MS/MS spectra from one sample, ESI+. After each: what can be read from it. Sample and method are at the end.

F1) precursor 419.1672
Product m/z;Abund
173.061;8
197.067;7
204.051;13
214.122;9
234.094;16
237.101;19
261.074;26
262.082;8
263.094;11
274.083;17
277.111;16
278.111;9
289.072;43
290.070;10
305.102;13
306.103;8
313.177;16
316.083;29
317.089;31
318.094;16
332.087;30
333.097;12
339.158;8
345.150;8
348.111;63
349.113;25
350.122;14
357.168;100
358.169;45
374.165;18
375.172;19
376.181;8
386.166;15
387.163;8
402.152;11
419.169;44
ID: Composition C20H28NaO8+; not identified further. This ion alone may not settle the call. Much of the strong signal is not assigned to this ion. RT 3.4 min.

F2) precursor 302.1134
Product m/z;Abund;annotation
92.050;5;
94.065;9;C6H8N+
97.063;4;
119.035;10;
119.060;44;C7H7N2+ loss of C8H9NO4
120.043;24;C7H6NO+ loss of C8H10N2O3
120.061;8;
121.026;6;
122.059;28;C7H8NO+ loss of C8H8N2O3
123.064;6;
134.059;5;C8H8NO+ loss of C7H8N2O3
135.054;25;C7H7N2O+ loss of C8H9NO3
137.048;10;
137.068;6;
138.054;36;C7H8NO2+ loss of C8H8N2O2
147.054;12;C8H7N2O+ loss of C7H9NO3
148.062;10;
149.044;4;
149.070;100;C8H9N2O+ loss of C7H7NO3
150.054;90;C8H8NO2+ loss of C7H8N2O2
151.059;4;
152.069;30;C8H10NO2+ loss of C7H6N2O2
153.078;50;C8H11NO2+•
154.083;7;
165.065;99;C8H9N2O2+ loss of C7H7NO2
166.069;12;
189.054;18;C11H9O3+ loss of C4H7N3O
210.091;10;
217.049;20;C12H9O4+ loss of C3H7N3
225.077;5;
226.088;5;
239.080;4;
256.096;4;
257.996;8;
284.105;4;
302.115;15;precursor
ID: Tentatively Cc1ncc(CO)c(C=NNc2ccc(C(=O)O)cc2)c1O or a related isomer (C15H15N3O4, [M+H]+). Class: Pyridines and derivatives. RT 3.1 min.
Possible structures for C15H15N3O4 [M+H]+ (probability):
  Cc1ncc(CO)c(C=NNc2ccc(C(=O)O)cc2)c1O, p=33%
  Cc1ncc(CO)c(C=NN=Cc2ccc(O)c(O)c2)c1O, p=10%
  Cc1ncc(CO)c(C=NNC(=O)c2ccc(O)cc2)c1O, p=8%
  not listed, p=49%

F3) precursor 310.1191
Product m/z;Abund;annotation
90.034;3;C6H4N+
105.046;2;
107.048;53;C7H7O+
108.049;2;
121.099;4;
122.059;4;C7H8NO+ loss of C10H8N2O2
123.042;2;
131.060;20;C8H7N2+ loss of C9H9NO3
135.054;3;
145.039;23;C8H5N2O+ loss of C9H11NO2
146.023;11;
147.056;3;
160.074;5;C10H10NO+ loss of C7H6N2O2
161.094;2;
170.072;6;
172.087;19;C10H10N3+ loss of C7H6O3
186.065;50;C10H8N3O+ loss of C7H8O2
187.069;8;
188.080;4;C10H10N3O+ loss of C7H6O2
196.072;2;
198.063;6;
204.076;6;C10H10N3O2+ loss of C7H6O
211.065;3;
216.077;23;C13H12O3+•
217.079;3;
222.081;3;
223.087;3;
224.073;3;
237.116;2;
251.083;8;
251.121;3;
252.067;2;
264.114;7;
292.108;74;
293.110;14;
310.118;100;precursor
ID: Ion C17H16N3O3+, likely [M+H]+ of C17H15N3O3; structure open. RT 3.0 min.

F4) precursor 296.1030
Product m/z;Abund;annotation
90.033;5;C6H4N+
107.048;100;C7H7O+ hydroxybenzyl
108.052;8;
122.059;6;C7H8NO+ loss of C9H6N2O2
131.060;10;C8H7N2+ loss of C8H7NO3
145.039;21;C8H5N2O+ loss of C8H9NO2
147.055;4;C8H7N2O+ loss of C8H7NO2
156.055;9;C9H6N3+ loss of C7H8O3
158.070;14;C9H8N3+ loss of C7H6O3
172.050;50;C9H6N3O+ loss of C7H8O2
173.053;5;
174.065;3;
184.051;4;
190.060;8;C9H8N3O2+ (*c1ncnn1-c1ccccc1C(=O)O)
202.061;14;C10H8N3O2+ (*Cc1ncnn1-c1ccccc1C(=O)O)
223.086;4;
250.097;10;C15H12N3O+ loss of CH2O2
251.081;9;C15H11N2O2+ loss of CH3NO
278.092;87;
279.095;15;
296.103;65;precursor
ID: Likely Penipanoid A, O=C(O)c1ccccc1-n1ncnc1Cc1ccc(O)cc1 (C16H13N3O3, [M+H]+). RT 3.0 min.
Possible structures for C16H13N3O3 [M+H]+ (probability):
  Penipanoid A, O=C(O)c1ccccc1-n1ncnc1Cc1ccc(O)cc1, p=73%
  not listed, p=27%

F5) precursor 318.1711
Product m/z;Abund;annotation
95.048;7;C6H7O+
105.069;15;C8H9+
107.085;20;C8H11+
119.085;9;C9H11+ loss of C9H13NO4
124.040;9;
133.101;10;
138.018;100;C6H4NO3+ loss of C12H20O
139.021;11;
143.083;7;
145.101;6;C11H13+ loss of C7H11NO4
147.116;6;C11H15+ loss of C7H9NO4
150.055;12;C8H8NO2+ loss of C10H16O2
151.039;12;C8H7O3+ loss of C10H17NO
151.111;24;C10H15O+ loss of C8H9NO3
153.018;21;C7H5O4+ loss of C11H19N
156.028;50;C6H6NO4+ loss of C12H18
157.100;14;C12H13+ loss of C6H11NO4
159.079;12;C11H11O+ loss of C7H13NO3
161.095;13;C11H13O+ loss of C7H11NO3
164.069;6;C9H10NO2+ loss of C9H14O2
169.102;6;
171.117;7;C13H15+ loss of C5H9NO4
173.096;18;
175.111;13;C12H15O+ loss of C6H9NO3
183.118;8;
185.096;10;C13H13O+ loss of C5H11NO3
185.133;12;
197.095;13;C14H13O+ loss of C4H11NO3
198.102;8;
211.112;26;
213.091;6;
213.127;48;C15H17O+ loss of C3H7NO3
214.130;12;
215.069;7;C13H11O3+ loss of C5H13NO
239.143;18;
257.154;22;
ID: Ion formula probably C18H24NO4+. This scan alone may not settle the call. RT 3.4 min.

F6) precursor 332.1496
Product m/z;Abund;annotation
105.034;23;C7H5O+
109.064;4;C7H9O+
115.052;5;
115.085;5;
129.070;9;
131.049;4;C9H7O+
135.116;5;C10H15+ loss of C8H7NO5
137.045;5;
138.018;100;C6H4NO3+ loss of C12H18O2
139.020;6;
145.030;6;
149.058;4;C9H9O2+ loss of C9H13NO3
150.058;10;
156.028;47;C6H6NO4+ loss of C12H16O
157.031;4;
159.115;4;C12H15+ loss of C6H7NO5
169.084;5;
177.054;9;C10H9O3+ loss of C8H13NO2
177.127;10;C12H17O+ loss of C6H5NO4
178.060;5;
187.040;4;
189.017;98;
201.052;6;C12H9O3+ loss of C6H13NO2
213.054;7;C13H9O3+ loss of C5H13NO2
225.128;4;
226.085;4;C14H12NO2+ loss of C4H10O3
229.049;26;C13H9O4+ loss of C5H13NO
233.081;6;C13H13O4+ loss of C5H9NO
234.071;4;
254.121;7;
257.044;20;
258.046;4;
261.078;10;
262.080;4;
268.133;7;C17H18NO2+ loss of CH2O2 + H2O
272.126;4;C16H18NO3+ loss of C2H4O2
ID: Ion formula probably C18H22NO5+. RT 3.3 min.

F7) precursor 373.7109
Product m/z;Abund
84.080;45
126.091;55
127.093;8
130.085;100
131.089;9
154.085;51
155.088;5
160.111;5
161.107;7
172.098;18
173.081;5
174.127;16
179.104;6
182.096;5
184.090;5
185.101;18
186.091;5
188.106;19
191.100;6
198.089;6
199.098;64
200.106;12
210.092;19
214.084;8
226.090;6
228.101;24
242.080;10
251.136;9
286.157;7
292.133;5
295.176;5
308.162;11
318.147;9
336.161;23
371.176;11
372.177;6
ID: Fragments with one fitting formula: 161.107 C10H13N2+, 160.111 C11H14N+, 126.091 C7H12NO+, 84.080 C5H10N+. No confident formula. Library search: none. RT 3.4 min.

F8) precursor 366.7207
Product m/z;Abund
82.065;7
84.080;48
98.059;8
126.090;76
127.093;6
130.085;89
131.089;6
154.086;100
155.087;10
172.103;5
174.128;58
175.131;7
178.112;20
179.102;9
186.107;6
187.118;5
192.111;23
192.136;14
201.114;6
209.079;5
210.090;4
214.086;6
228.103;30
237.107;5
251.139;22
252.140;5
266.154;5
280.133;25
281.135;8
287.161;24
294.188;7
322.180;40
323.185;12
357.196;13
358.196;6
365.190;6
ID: Fragments with one fitting formula: 154.086 C8H12NO2+, 84.080 C5H10N+, 82.065 C5H8N+. No confident formula. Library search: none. RT 3.4 min.

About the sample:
Organism: Penicillium philippinense
Mass spectrometer: impact HD
Preparation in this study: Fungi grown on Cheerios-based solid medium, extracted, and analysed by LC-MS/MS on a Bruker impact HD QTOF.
Study design: Diverse fungal isolates were grown on a Cheerios-based medium and their extracts profiled by LC-MS/MS for GNPS molecular networking. Runs include fungal samples, medium controls, blanks and pooled QC.
Medium: Cheerios-based medium
Material: fungal culture extract
Project: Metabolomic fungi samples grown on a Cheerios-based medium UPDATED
